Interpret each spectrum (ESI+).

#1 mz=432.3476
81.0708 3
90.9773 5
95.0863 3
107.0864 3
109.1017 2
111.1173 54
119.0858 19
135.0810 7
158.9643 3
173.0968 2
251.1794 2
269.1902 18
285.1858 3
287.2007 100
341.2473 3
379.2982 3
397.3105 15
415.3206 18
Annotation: Likely formula C27H42O3 ([M+NH4]+, ion C27H46NO3+). It comes off at 469 s.

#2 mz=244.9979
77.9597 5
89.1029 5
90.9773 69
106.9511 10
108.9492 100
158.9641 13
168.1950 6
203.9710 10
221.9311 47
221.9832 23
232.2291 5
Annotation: Likely inorganic or metal-containing ion. It comes off at 33 s.

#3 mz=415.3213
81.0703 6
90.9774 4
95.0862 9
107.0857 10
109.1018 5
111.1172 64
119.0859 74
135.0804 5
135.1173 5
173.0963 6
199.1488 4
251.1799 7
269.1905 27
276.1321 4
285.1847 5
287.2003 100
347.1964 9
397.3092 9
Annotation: Likely formula C27H42O3 ([M+H]+, ion C27H43O3+). It comes off at 468 s.
Peak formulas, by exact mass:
  81.0703 C6H9+
  95.0862 C7H11+
  107.0857 C8H11+
  109.1018 C8H13+
  111.1172 C8H15+
  119.0859 C9H11+
  135.0804 C9H11O+
  135.1173 C10H15+
  173.0963 C12H13O+
  199.1488 C15H19+
  269.1905 C19H25O+
Structure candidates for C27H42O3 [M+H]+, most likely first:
  CC(C)CCCC(C)(O)C1C(=O)C=C2C3CCC4CC(=O)CCC4(C)C3CCC21C (in silico) 12%
  CC(C)CC=CC(C)C1C(O)CC2C3CC(=O)C4CC(=O)CCC4(C)C3CCC21C (in silico) 8%
  none of these 80%

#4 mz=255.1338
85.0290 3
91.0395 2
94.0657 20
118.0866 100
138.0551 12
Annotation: Ion formula probably C12H19N2O4+. It comes off at 39 s.
Peak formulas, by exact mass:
  94.0657 C6H8N+
  118.0866 C5H12NO2+
  138.0551 C7H8NO2+

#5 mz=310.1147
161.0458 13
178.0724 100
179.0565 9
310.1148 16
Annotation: [M+H]+ of C12H15N5O5; probably sangivamycin, NC(=O)c1cn(C2OC(CO)C(O)C2O)c2ncnc(N)c12 or a near isomer. It comes off at 53 s.
Peak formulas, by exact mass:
  179.0565 C7H7N4O2+
  310.1148 precursor
Structure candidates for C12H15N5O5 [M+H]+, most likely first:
  sangivamycin, NC(=O)c1cn(C2OC(CO)C(O)C2O)c2ncnc(N)c12 30%
  none of these 70%

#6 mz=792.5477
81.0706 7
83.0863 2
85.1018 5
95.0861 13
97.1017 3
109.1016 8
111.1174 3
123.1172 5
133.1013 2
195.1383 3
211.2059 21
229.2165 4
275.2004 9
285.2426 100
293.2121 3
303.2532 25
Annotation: No confident formula. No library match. It comes off at 420 s.

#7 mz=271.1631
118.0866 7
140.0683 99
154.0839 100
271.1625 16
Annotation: Likely formula C11H24N2O4 ([M+Na]+, ion C11H24N2NaO4+). Another ion of the same compound would help confirm this. It comes off at 38 s.
Peak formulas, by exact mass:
  118.0866 C5H12NO2+
  140.0683 C5H11NNaO2+
  154.0839 C6H13NNaO2+
  271.1625 precursor

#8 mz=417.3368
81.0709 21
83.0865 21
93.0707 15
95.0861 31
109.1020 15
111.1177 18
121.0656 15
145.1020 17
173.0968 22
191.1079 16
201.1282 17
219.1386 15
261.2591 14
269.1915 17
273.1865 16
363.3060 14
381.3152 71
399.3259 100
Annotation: Composition C27H45O3+; not identified further. It comes off at 496 s.
Peak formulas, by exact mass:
  81.0709 C6H9+
  83.0865 C6H11+
  93.0707 C7H9+
  95.0861 C7H11+
  109.1020 C8H13+
  111.1177 C8H15+
  121.0656 C8H9O+
  145.1020 C11H13+
  173.0968 C12H13O+
  191.1079 C12H15O2+
  201.1282 C14H17O+
  219.1386 C14H19O2+
  261.2591 C19H33+
  273.1865 C18H25O2+
  363.3060 C27H39+

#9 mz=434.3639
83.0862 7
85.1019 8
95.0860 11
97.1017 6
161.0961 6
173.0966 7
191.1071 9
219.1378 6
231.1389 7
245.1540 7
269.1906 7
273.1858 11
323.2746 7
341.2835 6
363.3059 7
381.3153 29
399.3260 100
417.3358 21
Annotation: Likely formula C27H44O3 ([M+NH4]+, ion C27H48NO3+). It comes off at 496 s.

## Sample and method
Species: Stachytarpheta cayennensis
MS platform: Q Exactive
Extract: methanol-water (4:1)
Method: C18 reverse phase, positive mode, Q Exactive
Material: plant
Latitude and longitude as deposited: 21.64 N, 158.07 W
Title: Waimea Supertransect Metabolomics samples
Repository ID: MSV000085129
